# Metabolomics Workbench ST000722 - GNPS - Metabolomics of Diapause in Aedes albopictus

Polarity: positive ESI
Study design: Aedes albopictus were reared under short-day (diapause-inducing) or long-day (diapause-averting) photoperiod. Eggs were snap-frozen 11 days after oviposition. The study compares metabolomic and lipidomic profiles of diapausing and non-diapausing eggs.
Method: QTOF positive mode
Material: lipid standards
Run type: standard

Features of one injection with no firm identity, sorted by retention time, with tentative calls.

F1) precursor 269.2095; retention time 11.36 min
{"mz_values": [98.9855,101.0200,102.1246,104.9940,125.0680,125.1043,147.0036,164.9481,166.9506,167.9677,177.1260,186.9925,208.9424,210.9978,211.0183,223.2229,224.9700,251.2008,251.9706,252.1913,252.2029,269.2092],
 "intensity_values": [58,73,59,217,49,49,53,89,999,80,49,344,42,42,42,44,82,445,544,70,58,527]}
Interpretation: Tentative composition C16H29O3+. This spectrum alone may not be enough to confirm it.

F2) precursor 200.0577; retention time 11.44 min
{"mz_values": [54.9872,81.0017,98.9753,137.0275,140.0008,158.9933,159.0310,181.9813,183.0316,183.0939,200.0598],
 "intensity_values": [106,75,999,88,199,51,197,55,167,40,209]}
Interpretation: Reads as calcium adduct ion (CaC7H14NO3+). (p = 0.58)

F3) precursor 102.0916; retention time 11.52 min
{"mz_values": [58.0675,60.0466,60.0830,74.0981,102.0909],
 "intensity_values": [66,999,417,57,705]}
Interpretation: Tentative composition C5H12NO+.

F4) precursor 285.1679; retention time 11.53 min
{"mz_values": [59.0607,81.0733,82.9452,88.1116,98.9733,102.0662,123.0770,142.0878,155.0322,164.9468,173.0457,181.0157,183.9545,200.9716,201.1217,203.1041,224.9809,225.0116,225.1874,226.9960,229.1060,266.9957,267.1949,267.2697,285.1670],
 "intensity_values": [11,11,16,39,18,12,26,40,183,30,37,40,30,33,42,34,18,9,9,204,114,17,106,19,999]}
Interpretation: Losses from the precursor: C4H8 to 229.1060. Low-mass fragments fit 88.1116 C5H14N+, 59.0607 C2H7N2+.

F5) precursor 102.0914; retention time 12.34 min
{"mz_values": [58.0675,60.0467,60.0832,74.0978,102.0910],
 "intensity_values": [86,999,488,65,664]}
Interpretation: Tentative composition C5H12NO+.

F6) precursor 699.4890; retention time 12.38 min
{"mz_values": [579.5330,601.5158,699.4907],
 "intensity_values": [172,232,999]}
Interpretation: C37H73NaO8P+; most likely C37H73O8P as [M+Na]+. No structure assigned. (p = 0.80).
Peak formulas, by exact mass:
- 699.4907 C37H73NaO8P+ precursor
- 601.5158 C37H70NaO4+ (H3PO4 lost)
- 579.5330 C35H72NaO4+
